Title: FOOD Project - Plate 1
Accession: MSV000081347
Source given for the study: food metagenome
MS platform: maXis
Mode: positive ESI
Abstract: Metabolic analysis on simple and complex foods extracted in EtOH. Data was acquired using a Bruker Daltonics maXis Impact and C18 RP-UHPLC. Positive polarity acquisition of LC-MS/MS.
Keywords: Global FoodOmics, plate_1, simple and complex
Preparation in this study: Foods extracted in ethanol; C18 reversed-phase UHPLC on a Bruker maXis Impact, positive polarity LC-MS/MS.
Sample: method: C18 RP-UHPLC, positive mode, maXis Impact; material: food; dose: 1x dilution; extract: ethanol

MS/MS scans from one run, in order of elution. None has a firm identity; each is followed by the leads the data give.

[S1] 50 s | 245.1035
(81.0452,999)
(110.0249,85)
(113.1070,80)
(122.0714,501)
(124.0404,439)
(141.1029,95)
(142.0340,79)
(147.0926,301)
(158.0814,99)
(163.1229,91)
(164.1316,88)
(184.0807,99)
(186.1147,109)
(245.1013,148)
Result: Low-mass fragments fit 163.1229 C10H15N2+, 147.0926 C9H11N2+, 141.1029 C7H13N2O+, 124.0404 C6H6NO2+, 122.0714 C6H8N3+, 113.1070 C6H13N2+, 81.0452 C4H5N2+.

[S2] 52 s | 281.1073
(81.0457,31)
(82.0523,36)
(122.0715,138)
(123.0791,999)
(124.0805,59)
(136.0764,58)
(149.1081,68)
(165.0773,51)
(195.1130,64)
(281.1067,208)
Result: Tentatively Cc1ncc(Cn2c(C)c(CCO)sc2=O)c(N)n1 (C12H16N4O2S, [M+H]+). Estimated probability 0.64.
Structure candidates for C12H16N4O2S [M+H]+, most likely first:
- Cc1ncc(Cn2c(C)c(CCO)sc2=O)c(N)n1 (0.64)
- other (0.36)
Fragment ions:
- 122.0715 = C6H8N3+
- 123.0791 = C6H9N3+•
- 136.0764 = C8H10NO+
- 149.1081 = C9H13N2+
- 165.0773 = C7H9N4O+
- 195.1130 = C10H15N2O2+ (loss of C2H2N2S)

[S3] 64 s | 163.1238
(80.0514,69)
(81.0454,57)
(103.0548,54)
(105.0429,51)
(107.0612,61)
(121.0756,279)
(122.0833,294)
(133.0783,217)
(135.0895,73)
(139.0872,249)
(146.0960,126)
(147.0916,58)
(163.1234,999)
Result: Tentative composition C10H15N2+. This ion alone may not settle the call. Estimated probability 0.90.
Fragment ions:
- 81.0454 = C4H5N2+ (loss of C6H10)
- 103.0548 = C8H7+ (loss of C2H8N2)
- 107.0612 = C6H7N2+ (loss of C4H8)
- 121.0756 = C7H9N2+ (loss of C3H6)
- 122.0833 = C7H10N2+•
- 146.0960 = C10H12N+ (loss of NH3)
- 147.0916 = C9H11N2+ (loss of CH4)
- 163.1234 = C10H15N2+ precursor

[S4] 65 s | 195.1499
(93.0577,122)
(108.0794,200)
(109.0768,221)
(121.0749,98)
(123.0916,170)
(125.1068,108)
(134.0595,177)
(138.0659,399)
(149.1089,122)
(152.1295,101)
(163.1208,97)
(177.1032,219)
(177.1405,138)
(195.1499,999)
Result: Tentative composition C11H19N2O+.

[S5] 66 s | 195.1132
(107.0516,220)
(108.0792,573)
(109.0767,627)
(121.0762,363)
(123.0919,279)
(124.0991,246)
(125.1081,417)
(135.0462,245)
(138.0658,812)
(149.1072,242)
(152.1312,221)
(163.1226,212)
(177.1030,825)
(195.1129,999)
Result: Likely formula C10H14N2O2 ([M+H]+, ion C10H15N2O2+). Estimated probability 0.80.
Fragment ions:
- 109.0767 = C6H9N2+ (loss of C4H6O2)
- 121.0762 = C7H9N2+ (loss of C3H6O2)
- 123.0919 = C7H11N2+ (loss of C3H4O2)
- 125.1081 = C7H13N2+ (loss of C3H2O2)
- 149.1072 = C9H13N2+ (loss of CH2O2)
- 177.1030 = C10H13N2O+ (loss of H2O)
- 195.1129 = C10H15N2O2+ precursor

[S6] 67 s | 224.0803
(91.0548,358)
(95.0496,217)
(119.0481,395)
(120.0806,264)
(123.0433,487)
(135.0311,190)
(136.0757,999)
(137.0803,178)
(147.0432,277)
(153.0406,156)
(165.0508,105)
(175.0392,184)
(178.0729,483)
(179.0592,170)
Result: Neutral losses: CH3NO to 179.0592. Low-mass fragments fit 120.0806 C8H10N+, 95.0496 C6H7O+, 91.0548 C7H7+. Commonly read as 120.0806 (phenylalanine immonium), 91.0548 (benzyl or tropylium), though other structures fit.

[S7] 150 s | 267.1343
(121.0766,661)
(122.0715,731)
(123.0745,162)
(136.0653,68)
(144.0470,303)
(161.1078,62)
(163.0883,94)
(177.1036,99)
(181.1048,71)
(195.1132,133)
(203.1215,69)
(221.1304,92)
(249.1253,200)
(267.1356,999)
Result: The ion is C13H19N2O4+. A better scan would help confirm this.

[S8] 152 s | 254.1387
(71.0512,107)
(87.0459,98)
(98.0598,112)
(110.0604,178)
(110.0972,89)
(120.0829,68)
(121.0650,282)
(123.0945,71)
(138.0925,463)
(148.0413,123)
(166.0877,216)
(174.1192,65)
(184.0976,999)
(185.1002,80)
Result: Tentative composition C13H20NO4+. Estimated probability 0.74.
Fragment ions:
- 98.0598 = C5H8NO+
- 110.0604 = C6H8NO+
- 110.0972 = C7H12N+
- 121.0650 = C8H9O+
- 138.0925 = C8H12NO+
- 166.0877 = C9H12NO2+ (loss of C4H8O2)
- 184.0976 = C9H14NO3+ (loss of C4H6O)

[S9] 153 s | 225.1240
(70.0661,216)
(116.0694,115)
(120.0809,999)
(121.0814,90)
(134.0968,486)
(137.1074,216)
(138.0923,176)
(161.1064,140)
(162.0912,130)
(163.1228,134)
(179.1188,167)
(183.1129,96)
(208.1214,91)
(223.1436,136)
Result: Likely formula C11H16N2O3 ([M+H]+, ion C11H17N2O3+). Estimated probability 0.82.
Fragment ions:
- 70.0661 = C4H8N+
- 120.0809 = C8H10N+
- 134.0968 = C9H12N+ (loss of C2H5NO3)
- 137.1074 = C8H13N2+ (loss of C3H4O3)
- 138.0923 = C8H12NO+ (loss of C3H5NO2)
- 162.0912 = C10H12NO+ (loss of CH5NO2)
- 163.1228 = C10H15N2+ (loss of CH2O3)
- 179.1188 = C10H15N2O+ (loss of CH2O2)
- 183.1129 = C9H15N2O2+ (loss of C2H2O)

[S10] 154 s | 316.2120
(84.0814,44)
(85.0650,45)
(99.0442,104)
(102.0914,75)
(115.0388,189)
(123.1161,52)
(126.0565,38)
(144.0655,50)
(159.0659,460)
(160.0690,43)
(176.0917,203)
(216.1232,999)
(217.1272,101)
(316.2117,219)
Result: Tentatively COC(=O)CCC(=O)OCCN1C(C)(C)CC(O)CC1(C)C (C16H29NO5, [M+H]+). Estimated probability 0.64.
Structure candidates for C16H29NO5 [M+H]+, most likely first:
- COC(=O)CCC(=O)OCCN1C(C)(C)CC(O)CC1(C)C (0.64)
- C=C(CC(=O)OC)OOCCN1C(C)(C)CC(O)CC1(C)C (0.06)
- COC(=O)CCC(=O)OCCN1C(C)(C)CCC(O)C1(C)C (0.03)
- other (0.27)
Fragment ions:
- 84.0814 = C5H10N+
- 85.0650 = C5H9O+
- 99.0442 = C5H7O2+
- 102.0914 = C5H12NO+
- 115.0388 = C5H7O3+
- 144.0655 = C6H10NO3+
- 159.0659 = C7H11O4+
- 176.0917 = C7H14NO4+
- 216.1232 = C10H18NO4+
- 316.2117 = C16H30NO5+ precursor

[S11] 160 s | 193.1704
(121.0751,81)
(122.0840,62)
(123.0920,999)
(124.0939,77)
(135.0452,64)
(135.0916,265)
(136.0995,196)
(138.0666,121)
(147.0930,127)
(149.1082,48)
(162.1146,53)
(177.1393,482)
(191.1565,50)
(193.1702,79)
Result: Tentative composition C12H21N2+. The call may need more than this one scan. Estimated probability 0.84.
Structure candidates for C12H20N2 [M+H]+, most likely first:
- Pyrazine, trimethyl(3-methylbutyl)-, Cc1nc(C)c(CCC(C)C)nc1C (0.35)
- 2,3,5-Trimethyl-6-(2-methylbutyl)pyrazine, CCC(C)Cc1nc(C)c(C)nc1C (0.11)
- other (0.54)
Fragment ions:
- 123.0920 = C7H11N2+ (loss of C5H10)
- 135.0916 = C8H11N2+ (loss of C4H10)
- 136.0995 = C8H12N2+•
- 149.1082 = C9H13N2+ (loss of C3H8)
- 177.1393 = C11H17N2+ (loss of CH4)
- 193.1702 = C12H21N2+ precursor

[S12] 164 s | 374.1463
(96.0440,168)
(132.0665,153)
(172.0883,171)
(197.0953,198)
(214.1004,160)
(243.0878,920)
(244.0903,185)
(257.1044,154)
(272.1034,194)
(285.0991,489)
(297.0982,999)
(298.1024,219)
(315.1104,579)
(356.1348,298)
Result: Candidate ion formulas, none certain: C13H26N3NaO6P+, score 0.32. Neutral losses: H2O to 356.1348. Low-mass fragments fit 132.0665 C5H10NO3+.

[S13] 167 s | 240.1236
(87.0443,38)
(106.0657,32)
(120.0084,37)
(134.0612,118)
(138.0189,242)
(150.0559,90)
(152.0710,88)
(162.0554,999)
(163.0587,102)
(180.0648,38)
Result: Tentative composition C12H18NO4+. Estimated probability 0.74.
Fragment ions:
- 134.0612 = C8H8NO+
- 138.0189 = C6H4NO3+
- 150.0559 = C8H8NO2+ (loss of C4H10O2)
- 152.0710 = C8H10NO2+ (loss of C4H8O2)
- 162.0554 = C9H8NO2+ (loss of C3H10O2)

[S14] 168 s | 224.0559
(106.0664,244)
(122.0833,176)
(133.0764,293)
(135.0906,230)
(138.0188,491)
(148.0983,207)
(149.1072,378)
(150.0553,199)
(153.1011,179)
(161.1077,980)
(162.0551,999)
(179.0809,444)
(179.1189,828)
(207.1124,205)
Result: Tentative composition C10H10NO5+. Much of the strong signal is not assigned to this ion.

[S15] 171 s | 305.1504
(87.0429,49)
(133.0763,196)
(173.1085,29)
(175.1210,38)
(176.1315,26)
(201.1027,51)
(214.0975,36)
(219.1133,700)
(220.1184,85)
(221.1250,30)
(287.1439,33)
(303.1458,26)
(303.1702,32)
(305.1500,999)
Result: Likely formula C16H20N2O4 ([M+H]+, ion C16H21N2O4+). Estimated probability 0.74.
Fragment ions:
- 133.0763 = C8H9N2+
- 173.1085 = C11H13N2+
- 201.1027 = C12H13N2O+
- 219.1133 = C12H15N2O2+ (loss of C4H6O2)
- 305.1500 = C16H21N2O4+ precursor

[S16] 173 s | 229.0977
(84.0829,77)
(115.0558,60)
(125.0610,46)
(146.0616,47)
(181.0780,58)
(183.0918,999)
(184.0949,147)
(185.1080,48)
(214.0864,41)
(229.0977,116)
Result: Tentative composition C13H13N2O2+. The call may need more than this one scan. Estimated probability 0.84.
Structure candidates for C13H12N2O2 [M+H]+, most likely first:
- CC1=NC(C(=O)O)Cc2c1[nH]c1ccccc21 (0.43)
- other (0.57)
Fragment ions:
- 125.0610 = C7H9O2+
- 183.0918 = C12H11N2+ (loss of CH2O2)
- 185.1080 = C12H13N2+ (loss of CO2)
- 229.0977 = C13H13N2O2+ precursor

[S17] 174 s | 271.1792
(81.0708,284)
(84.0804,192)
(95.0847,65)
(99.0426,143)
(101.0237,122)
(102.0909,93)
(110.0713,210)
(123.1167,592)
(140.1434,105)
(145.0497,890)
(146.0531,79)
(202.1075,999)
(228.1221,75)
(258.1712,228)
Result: Low-mass fragments fit 140.1434 C9H18N+, 123.1167 C9H15+, 84.0804 C5H10N+, 81.0708 C6H9+. Commonly read as 84.0804 (lysine or pipecolate immonium), though other structures fit.

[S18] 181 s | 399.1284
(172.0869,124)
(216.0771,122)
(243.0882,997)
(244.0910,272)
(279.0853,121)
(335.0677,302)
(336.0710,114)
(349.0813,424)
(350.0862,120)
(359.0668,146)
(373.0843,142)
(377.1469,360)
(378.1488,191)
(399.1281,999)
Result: Tentative composition C17H20N4NaO6+. This ion alone may not settle the call.

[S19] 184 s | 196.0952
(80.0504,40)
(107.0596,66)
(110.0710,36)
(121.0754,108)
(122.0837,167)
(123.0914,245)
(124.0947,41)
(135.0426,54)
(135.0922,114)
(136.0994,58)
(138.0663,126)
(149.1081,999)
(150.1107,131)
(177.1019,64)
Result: Low-mass fragments fit 138.0663 C6H8N3O+, 123.0914 C7H11N2+.

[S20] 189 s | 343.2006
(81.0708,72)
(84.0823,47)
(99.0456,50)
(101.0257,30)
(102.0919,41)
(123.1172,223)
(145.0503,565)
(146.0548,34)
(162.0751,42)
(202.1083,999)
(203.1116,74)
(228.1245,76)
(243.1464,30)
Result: Low-mass fragments fit 123.1172 C9H15+, 81.0708 C6H9+.

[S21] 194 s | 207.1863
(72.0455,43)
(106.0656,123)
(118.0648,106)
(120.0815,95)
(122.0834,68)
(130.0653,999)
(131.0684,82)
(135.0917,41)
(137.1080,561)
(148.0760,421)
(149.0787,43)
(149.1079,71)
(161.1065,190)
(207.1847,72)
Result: Tentative composition C13H23N2+. Much of the strong signal is not assigned to this ion.

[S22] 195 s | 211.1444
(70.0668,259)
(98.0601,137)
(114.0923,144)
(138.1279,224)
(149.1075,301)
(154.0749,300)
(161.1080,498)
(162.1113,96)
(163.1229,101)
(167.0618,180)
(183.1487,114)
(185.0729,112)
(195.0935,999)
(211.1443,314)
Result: Likely formula C11H18N2O2 ([M+H]+, ion C11H19N2O2+). Estimated probability 0.94.
Fragment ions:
- 98.0601 = C5H8NO+
- 114.0923 = C6H12NO+ (loss of C5H7NO)
- 138.1279 = C9H16N+ (loss of C2H3NO2)
- 149.1075 = C9H13N2+ (loss of C2H6O2)
- 154.0749 = C7H10N2O2+•
- 161.1080 = C10H13N2+ (loss of CH6O2)
- 163.1229 = C10H15N2+ (loss of CH4O2)
- 211.1443 = C11H19N2O2+ precursor

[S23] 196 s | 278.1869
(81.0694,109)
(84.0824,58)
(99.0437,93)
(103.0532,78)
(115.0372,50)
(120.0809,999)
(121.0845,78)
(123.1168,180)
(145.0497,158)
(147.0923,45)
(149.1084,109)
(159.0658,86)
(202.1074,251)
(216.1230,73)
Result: Tentative composition C15H24N3O2+. Estimated probability 0.76.
Fragment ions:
- 81.0694 = C6H9+
- 99.0437 = C5H7O2+
- 120.0809 = C8H10N+
- 123.1168 = C9H15+
- 147.0923 = C9H11N2+
- 149.1084 = C9H13N2+

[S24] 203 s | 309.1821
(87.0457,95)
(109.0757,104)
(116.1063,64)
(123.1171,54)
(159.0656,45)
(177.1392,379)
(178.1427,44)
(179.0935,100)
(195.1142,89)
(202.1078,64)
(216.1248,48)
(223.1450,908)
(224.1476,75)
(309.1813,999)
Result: Tentative composition C16H25N2O4+. Class: Carboxylic acids and derivatives. Estimated probability 0.90.
Fragment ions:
- 109.0757 = C6H9N2+
- 123.1171 = C9H15+
- 159.0656 = C7H11O4+
- 177.1392 = C11H17N2+
- 195.1142 = C10H15N2O2+
- 202.1078 = C9H16NO4+
- 216.1248 = C10H18NO4+ (loss of C6H7N)
- 223.1450 = C12H19N2O2+ (loss of C4H6O2)
- 309.1813 = C16H25N2O4+ precursor

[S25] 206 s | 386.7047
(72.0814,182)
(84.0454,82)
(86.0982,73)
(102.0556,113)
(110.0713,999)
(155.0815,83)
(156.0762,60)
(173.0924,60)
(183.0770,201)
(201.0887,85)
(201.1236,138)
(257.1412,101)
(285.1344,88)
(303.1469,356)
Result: Low-mass fragments fit 173.0924 C7H13N2O3+, 110.0713 C5H8N3+, 102.0556 C4H8NO2+, 84.0454 C4H6NO+, 72.0814 C4H10N+. Commonly read as 110.0713 (histidine immonium), though other structures fit.

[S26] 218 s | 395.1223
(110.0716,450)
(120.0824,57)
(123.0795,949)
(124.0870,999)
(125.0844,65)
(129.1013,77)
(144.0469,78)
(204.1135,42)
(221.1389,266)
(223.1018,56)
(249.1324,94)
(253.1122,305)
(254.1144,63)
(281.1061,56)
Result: Low-mass fragments fit 124.0870 C6H10N3+, 110.0716 C5H8N3+. Commonly read as 110.0716 (histidine immonium), though other structures fit.

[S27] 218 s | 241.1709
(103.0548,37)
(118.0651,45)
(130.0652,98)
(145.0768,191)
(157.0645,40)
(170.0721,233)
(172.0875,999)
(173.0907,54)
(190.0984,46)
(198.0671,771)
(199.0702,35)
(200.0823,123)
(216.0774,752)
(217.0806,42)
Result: Low-mass fragments fit 145.0768 C9H9N2+, 130.0652 C9H8N+.

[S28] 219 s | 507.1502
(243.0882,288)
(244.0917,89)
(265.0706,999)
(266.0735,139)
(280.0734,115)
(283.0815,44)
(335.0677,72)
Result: Tentative composition C24H20N8NaO4+. Estimated probability 0.79.
Fragment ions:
- 243.0882 = C12H11N4O2+
- 265.0706 = C12H10N4NaO2+
- 283.0815 = C12H12N4NaO3+

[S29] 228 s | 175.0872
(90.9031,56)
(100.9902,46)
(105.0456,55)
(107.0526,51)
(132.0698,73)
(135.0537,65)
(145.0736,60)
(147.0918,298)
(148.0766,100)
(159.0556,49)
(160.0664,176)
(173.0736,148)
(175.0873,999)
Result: Likely formula C10H10N2O ([M+H]+, ion C10H11N2O+).
